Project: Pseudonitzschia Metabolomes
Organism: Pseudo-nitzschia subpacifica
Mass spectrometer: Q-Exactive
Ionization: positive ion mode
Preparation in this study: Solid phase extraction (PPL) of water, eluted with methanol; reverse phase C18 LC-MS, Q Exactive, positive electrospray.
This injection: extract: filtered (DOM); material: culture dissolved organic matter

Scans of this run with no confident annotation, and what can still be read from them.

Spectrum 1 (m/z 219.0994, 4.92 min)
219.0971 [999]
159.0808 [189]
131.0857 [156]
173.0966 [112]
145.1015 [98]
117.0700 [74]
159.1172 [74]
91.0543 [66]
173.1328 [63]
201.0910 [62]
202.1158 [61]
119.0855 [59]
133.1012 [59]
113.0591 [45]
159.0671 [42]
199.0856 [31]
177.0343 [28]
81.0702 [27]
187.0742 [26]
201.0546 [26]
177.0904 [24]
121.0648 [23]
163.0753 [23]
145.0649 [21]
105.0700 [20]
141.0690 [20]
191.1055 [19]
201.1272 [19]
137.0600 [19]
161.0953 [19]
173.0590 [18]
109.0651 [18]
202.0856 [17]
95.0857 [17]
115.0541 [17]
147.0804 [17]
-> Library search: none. No confident formula. Mass differences fit CO to 191.1055, CH4O to 187.0742. Small ions: 159.0671 C8H7N4+, 137.0600 C8H9O2+, 133.1012 C10H13+, 121.0648 C8H9O+, 119.0855 C9H11+, 115.0541 C9H7+, 109.0651 C7H9O+, 105.0700 C8H9+, 95.0857 C7H11+, 91.0543 C7H7+, 81.0702 C6H9+. Often a marker: 91.0543 (benzyl or tropylium); isomers are possible.

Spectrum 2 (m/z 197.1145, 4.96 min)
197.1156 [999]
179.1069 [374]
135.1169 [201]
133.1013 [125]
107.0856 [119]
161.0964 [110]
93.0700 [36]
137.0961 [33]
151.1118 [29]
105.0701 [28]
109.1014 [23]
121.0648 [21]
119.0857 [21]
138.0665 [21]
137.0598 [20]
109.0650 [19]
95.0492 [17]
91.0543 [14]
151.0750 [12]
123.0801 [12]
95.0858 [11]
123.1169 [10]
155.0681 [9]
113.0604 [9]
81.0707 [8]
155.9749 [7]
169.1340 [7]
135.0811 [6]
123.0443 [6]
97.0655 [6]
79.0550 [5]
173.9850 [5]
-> Ion formula probably C9H18NaO3+. This ion alone may not settle the call.

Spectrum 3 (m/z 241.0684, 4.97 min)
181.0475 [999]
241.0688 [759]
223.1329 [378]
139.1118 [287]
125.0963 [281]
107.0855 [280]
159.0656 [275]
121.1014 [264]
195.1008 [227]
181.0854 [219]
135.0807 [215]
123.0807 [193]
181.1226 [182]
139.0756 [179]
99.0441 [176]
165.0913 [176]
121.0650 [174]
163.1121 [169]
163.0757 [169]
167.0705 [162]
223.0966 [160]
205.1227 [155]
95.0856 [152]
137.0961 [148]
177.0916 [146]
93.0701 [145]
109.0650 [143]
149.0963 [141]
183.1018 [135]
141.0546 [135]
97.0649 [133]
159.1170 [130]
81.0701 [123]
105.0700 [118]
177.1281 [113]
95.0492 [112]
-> Ion formula probably C9H14NaO6+.
Peaks:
- 241.0688 C9H14NaO6+ precursor
- 181.0475 C7H10NaO4+ (loss of C2H4O2)
- 167.0705 C9H11O3+ (loss of H3NaO3)
- 159.0656 C7H11O4+ (loss of C2H3NaO2)
- 141.0546 C7H9O3+ (loss of C2H5NaO3)
- 139.0756 C8H11O2+ (loss of CH3NaO4)
- 123.0807 C8H11O+ (loss of CH3NaO5)
- 121.0650 C8H9O+ (loss of CH5NaO5)
- 109.0650 C7H9O+ (loss of C2H5NaO5)
- 105.0700 C8H9+ (loss of CH5NaO6)
- 99.0441 C5H7O2+ (loss of C4H7NaO4)
- 97.0649 C6H9O+ (loss of C3H5NaO5)
- 95.0856 C7H11+ (loss of C2H3NaO6)
- 95.0492 C6H7O+ (loss of C3H7NaO5)
- 93.0701 C7H9+ (loss of C2H5NaO6)
- 81.0701 C6H9+ (loss of C3H5NaO6)
Ranked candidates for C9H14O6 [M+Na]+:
- 25% triacetin, CC(=O)OCC(COC(C)=O)OC(C)=O
- 10% 3-acetyloxy-2-(acetyloxymethyl)-2-methylpropanoic acid, CC(=O)OCC(C)(COC(C)=O)C(=O)O
- 65% none of these

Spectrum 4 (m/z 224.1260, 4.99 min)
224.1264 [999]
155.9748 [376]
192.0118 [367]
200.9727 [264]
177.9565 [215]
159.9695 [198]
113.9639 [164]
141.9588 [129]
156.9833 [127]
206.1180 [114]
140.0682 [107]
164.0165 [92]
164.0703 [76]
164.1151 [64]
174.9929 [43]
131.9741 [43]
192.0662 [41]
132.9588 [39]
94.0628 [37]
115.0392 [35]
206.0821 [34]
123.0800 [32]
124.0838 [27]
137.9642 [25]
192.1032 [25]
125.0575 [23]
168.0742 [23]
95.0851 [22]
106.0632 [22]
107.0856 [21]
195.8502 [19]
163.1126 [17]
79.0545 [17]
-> Reads as inorganic or metal-containing ion.

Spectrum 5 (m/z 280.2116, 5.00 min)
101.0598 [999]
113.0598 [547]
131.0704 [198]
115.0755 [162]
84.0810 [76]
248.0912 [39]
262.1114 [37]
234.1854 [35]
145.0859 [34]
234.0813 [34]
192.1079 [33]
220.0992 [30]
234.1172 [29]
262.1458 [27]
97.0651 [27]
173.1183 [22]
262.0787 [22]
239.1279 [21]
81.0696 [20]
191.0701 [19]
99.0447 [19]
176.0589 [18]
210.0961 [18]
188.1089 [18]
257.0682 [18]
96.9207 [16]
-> Ion formula probably C13H30NO5+. The call may need more than this one scan.
Peaks:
- 131.0704 C6H11O3+ (loss of C7H19NO2)
- 115.0755 C6H11O2+ (loss of C7H19NO3)
- 113.0598 C6H9O2+ (loss of C7H21NO3)
- 101.0598 C5H9O2+ (loss of C8H21NO3)
- 84.0810 C5H10N+ (loss of C8H20O5)

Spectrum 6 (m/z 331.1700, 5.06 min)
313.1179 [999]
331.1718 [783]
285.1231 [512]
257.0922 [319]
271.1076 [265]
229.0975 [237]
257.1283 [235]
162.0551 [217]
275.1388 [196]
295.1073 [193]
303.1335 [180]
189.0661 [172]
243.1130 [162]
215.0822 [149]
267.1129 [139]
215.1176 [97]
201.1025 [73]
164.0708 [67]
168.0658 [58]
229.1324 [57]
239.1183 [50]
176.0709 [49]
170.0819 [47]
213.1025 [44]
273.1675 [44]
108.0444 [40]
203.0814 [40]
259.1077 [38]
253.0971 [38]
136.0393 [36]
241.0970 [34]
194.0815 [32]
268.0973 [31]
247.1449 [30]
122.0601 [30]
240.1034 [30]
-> Reads as calcium adduct ion (CaC17H27N2O2+).

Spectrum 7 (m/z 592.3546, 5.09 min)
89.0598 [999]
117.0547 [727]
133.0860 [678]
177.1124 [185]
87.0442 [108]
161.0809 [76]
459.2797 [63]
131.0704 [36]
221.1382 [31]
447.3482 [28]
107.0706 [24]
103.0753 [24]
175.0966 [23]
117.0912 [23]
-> [M+NH4]+ of C25H50O14, probably COC(=O)COCCOCCOCCOCCOCCOCCOCCOCCOCCOCCOCCO. Class: Carboxylic acids and derivatives.
Peaks:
- 459.2797 C20H43O11+ (loss of C5H11NO3)
- 177.1124 C8H17O4+ (piece *CCOCCOCCOCCO)
- 161.0809 C7H13O4+
- 133.0860 C6H13O3+ (piece *CCOCCOCCO)
- 117.0547 C5H9O3+
- 89.0598 C4H9O2+ (piece *CCOCCO)
- 87.0442 C4H7O2+
Ranked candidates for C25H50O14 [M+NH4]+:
- 73% COC(=O)COCCOCCOCCOCCOCCOCCOCCOCCOCCOCCOCCO
- 27% none of these

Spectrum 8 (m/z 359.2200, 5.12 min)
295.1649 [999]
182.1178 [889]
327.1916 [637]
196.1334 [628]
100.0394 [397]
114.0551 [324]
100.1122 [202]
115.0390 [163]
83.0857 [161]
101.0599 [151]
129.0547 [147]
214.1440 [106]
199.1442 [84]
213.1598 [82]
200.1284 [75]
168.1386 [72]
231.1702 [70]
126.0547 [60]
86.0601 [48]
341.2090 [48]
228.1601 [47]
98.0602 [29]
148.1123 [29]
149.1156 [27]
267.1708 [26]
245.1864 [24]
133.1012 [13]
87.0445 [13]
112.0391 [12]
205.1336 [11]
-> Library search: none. No confident formula. Small ions: 168.1386 C10H18NO+, 129.0547 C6H9O3+, 126.0547 C6H8NO2+, 115.0390 C5H7O3+, 114.0551 C5H8NO2+, 101.0599 C5H9O2+, 100.1122 C6H14N+, 100.0394 C4H6NO2+, 83.0857 C6H11+.

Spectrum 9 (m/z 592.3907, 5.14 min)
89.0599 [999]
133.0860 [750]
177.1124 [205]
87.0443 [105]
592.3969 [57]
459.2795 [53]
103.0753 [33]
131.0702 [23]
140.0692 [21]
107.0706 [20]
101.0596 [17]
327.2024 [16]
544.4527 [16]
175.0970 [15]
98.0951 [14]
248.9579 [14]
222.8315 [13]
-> Tentatively OCCOCCOCCOCCOCCOCCCCOCCOCCOCCOCCOCCOCCO or a related isomer (C26H54O13, [M+NH4]+). Class: Organooxygen compounds.
Peaks:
- 592.3969 C26H58NO13+ precursor
- 459.2795 C20H43O11+ (loss of C6H15NO2)
- 177.1124 C8H17O4+
- 133.0860 C6H13O3+
- 89.0599 C4H9O2+
- 87.0443 C4H7O2+
Ranked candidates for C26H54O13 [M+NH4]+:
- 30% CCOCCOCCOCCOCCOCCOCCOCCOCCOCCOCCOCCOCCO
- 5% OCCOCCOCCOCCOCCOCCCCOCCOCCOCCOCCOCCOCCO
- 65% none of these

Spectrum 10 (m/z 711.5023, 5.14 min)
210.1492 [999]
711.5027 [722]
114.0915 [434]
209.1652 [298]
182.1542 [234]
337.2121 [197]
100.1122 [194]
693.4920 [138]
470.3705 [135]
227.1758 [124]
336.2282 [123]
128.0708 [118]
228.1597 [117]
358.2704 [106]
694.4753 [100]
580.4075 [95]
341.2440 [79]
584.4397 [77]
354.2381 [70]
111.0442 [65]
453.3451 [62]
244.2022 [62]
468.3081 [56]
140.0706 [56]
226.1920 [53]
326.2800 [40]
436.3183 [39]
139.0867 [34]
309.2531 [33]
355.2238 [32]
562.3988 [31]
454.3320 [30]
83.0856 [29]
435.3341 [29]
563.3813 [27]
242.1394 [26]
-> C36H67N6O8+; most likely C36H66N6O8 as [M+H]+. No structure assigned.
Peaks:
- 711.5027 C36H67N6O8+ precursor
- 694.4753 C36H64N5O8+ (loss of NH3)
- 693.4920 C36H65N6O7+ (loss of H2O)
- 584.4397 C30H58N5O6+ (loss of C6H9NO2)
- 580.4075 C30H54N5O6+ (loss of C6H13NO2)
- 470.3705 C24H48N5O4+
- 468.3081 C24H42N3O6+
- 453.3451 C24H45N4O4+
- 358.2704 C18H36N3O4+
- 341.2440 C18H33N2O4+
- 337.2121 C18H29N2O4+
- 336.2282 C18H30N3O3+
- 244.2022 C12H26N3O2+
- 228.1597 C12H22NO3+
- 227.1758 C12H23N2O2+
- 226.1920 C12H24N3O+
- 210.1492 C12H20NO2+
- 209.1652 C12H21N2O+
- 182.1542 C11H20NO+
- 140.0706 C7H10NO2+
- 128.0708 C6H10NO2+
- 114.0915 C6H12NO+
- 111.0442 C6H7O2+
- 100.1122 C6H14N+

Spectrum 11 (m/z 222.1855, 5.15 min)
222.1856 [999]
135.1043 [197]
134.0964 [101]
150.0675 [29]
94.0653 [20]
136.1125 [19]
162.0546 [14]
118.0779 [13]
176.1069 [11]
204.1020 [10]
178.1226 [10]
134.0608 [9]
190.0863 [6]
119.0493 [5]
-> C14H24NO+; most likely C14H23NO as [M+H]+. No structure assigned.
Peaks:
- 222.1856 C14H24NO+ precursor
- 178.1226 C11H16NO+ (loss of C3H8)
- 136.1125 C9H14N+ (loss of C5H10O)
- 135.1043 C9H13N+•
- 134.0964 C9H12N+ (loss of C5H12O)
- 94.0653 C6H8N+ (loss of C8H16O)

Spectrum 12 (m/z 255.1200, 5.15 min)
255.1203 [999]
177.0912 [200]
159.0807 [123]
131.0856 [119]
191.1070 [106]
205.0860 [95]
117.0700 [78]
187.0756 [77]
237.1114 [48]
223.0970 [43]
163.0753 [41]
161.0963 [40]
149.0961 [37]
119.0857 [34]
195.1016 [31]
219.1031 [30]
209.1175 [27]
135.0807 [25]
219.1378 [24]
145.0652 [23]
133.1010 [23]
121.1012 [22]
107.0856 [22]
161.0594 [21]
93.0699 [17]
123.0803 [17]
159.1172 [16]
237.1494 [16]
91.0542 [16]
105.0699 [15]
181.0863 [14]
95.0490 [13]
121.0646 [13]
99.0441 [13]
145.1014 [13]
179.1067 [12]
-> Ion formula probably C11H20NaO5+. A better scan would help confirm this.
Peaks:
- 255.1203 C11H20NaO5+ precursor
- 195.1016 C11H15O3+ (loss of H5NaO2)
- 181.0863 C10H13O3+ (loss of CH7NaO2)
- 179.1067 C11H15O2+ (loss of H5NaO3)
- 177.0912 C11H13O2+ (loss of H7NaO3)
- 163.0753 C10H11O2+ (loss of CH9NaO3)
- 161.0963 C11H13O+ (loss of H7NaO4)
- 159.0807 C11H11O+ (loss of H9NaO4)
- 149.0961 C10H13O+ (loss of CH7NaO4)
- 145.0652 C10H9O+ (loss of CH11NaO4)
- 135.0807 C9H11O+ (loss of C2H9NaO4)
- 133.1010 C10H13+ (loss of CH7NaO5)
- 131.0856 C10H11+ (loss of CH9NaO5)
- 123.0803 C8H11O+ (loss of C3H9NaO4)
- 121.1012 C9H13+ (loss of C2H7NaO5)
- 121.0646 C8H9O+ (loss of C3H11NaO4)
- 119.0857 C9H11+ (loss of C2H9NaO5)
- 117.0700 C9H9+ (loss of C2H11NaO5)
- 107.0856 C8H11+ (loss of C3H9NaO5)
- 105.0699 C8H9+ (loss of C3H11NaO5)
- 99.0441 C5H7O2+ (loss of C6H13NaO3)
- 95.0490 C6H7O+ (loss of C5H13NaO4)
- 93.0699 C7H9+ (loss of C4H11NaO5)
- 91.0542 C7H7+ (loss of C4H13NaO5)

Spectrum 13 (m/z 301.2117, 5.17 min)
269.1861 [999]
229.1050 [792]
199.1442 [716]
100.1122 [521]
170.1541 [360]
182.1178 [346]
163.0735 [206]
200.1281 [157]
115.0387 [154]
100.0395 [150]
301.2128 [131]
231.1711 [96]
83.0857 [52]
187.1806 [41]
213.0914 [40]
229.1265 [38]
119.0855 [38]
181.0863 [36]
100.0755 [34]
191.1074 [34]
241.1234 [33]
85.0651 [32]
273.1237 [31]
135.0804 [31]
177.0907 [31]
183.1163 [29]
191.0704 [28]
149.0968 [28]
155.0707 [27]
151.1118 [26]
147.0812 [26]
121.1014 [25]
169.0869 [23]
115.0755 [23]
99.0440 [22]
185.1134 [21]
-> C15H29N2O4+; most likely C15H28N2O4 as [M+H]+. No structure assigned. A better scan would help confirm this.
Peaks:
- 301.2128 C15H29N2O4+ precursor
- 269.1861 C14H25N2O3+ (loss of CH4O)
- 231.1711 C11H23N2O3+ (loss of C4H6O)
- 200.1281 C10H18NO3+ (loss of C5H11NO)
- 199.1442 C10H19N2O2+ (loss of C5H10O2)
- 187.1806 C10H23N2O+ (loss of C5H6O3)
- 182.1178 C10H16NO2+ (loss of C5H13NO2)
- 170.1541 C10H20NO+ (loss of C5H9NO3)
- 115.0387 C5H7O3+ (loss of C10H22N2O)
- 100.1122 C6H14N+
- 100.0395 C4H6NO2+
- 83.0857 C6H11+

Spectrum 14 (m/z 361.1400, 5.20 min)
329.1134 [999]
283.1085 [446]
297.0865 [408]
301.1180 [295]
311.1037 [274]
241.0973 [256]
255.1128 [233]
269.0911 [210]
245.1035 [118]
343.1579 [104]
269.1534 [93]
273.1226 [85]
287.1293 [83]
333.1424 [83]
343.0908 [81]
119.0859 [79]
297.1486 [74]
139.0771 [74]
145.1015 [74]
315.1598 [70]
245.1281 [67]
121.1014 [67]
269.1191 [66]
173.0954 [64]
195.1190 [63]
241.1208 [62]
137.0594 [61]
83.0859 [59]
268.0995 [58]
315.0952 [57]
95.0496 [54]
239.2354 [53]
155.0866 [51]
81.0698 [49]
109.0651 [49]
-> C18H21N2O6+; most likely C18H20N2O6 as [M+H]+. No structure assigned.
Peaks:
- 329.1134 C17H17N2O5+ (loss of CH4O)
- 311.1037 C17H15N2O4+ (loss of CH6O2)
- 301.1180 C16H17N2O4+ (loss of C2H4O2)
- 297.0865 C16H13N2O4+ (loss of C2H8O2)
- 283.1085 C16H15N2O3+ (loss of C2H6O3)
- 255.1128 C15H15N2O2+ (loss of C3H6O4)
- 245.1281 C14H17N2O2+ (loss of C4H4O4)
- 241.0973 C14H13N2O2+ (loss of C4H8O4)
- 173.0954 C12H13O+ (loss of C6H8N2O5)
- 155.0866 C12H11+
- 145.1015 C11H13+
- 137.0594 C8H9O2+
- 121.1014 C9H13+
- 119.0859 C9H11+
- 109.0651 C7H9O+
- 95.0496 C6H7O+
- 83.0859 C6H11+
- 81.0698 C6H9+
Ranked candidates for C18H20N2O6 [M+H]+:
- 7% Nitrendipine, CCOC(=O)C1=C(C)NC(C)=C(C(=O)OC)C1c1cccc([N+](=O)[O-])c1
- 3% COC(=O)C=Cc1c(C(=O)OC)c2c(n1C)C(=O)C(C)=C(N1CC1)C2O
- 90% none of these

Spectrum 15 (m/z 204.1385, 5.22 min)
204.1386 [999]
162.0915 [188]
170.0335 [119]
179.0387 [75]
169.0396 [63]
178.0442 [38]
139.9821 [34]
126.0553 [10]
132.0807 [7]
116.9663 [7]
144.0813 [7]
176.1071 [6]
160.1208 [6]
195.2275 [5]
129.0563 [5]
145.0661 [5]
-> Ion formula probably C13H18NO+.

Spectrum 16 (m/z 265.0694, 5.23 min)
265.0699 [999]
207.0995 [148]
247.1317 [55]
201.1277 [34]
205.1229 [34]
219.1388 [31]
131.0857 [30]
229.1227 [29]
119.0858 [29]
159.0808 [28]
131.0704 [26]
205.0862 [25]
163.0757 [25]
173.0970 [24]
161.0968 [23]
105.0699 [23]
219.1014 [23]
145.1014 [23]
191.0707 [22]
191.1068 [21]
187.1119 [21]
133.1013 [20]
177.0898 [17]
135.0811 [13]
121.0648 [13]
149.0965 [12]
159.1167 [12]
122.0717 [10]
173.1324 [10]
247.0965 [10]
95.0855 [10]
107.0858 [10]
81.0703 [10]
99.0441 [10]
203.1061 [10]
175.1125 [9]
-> Ion formula probably C12H10N4NaO2+. This ion alone may not settle the call.
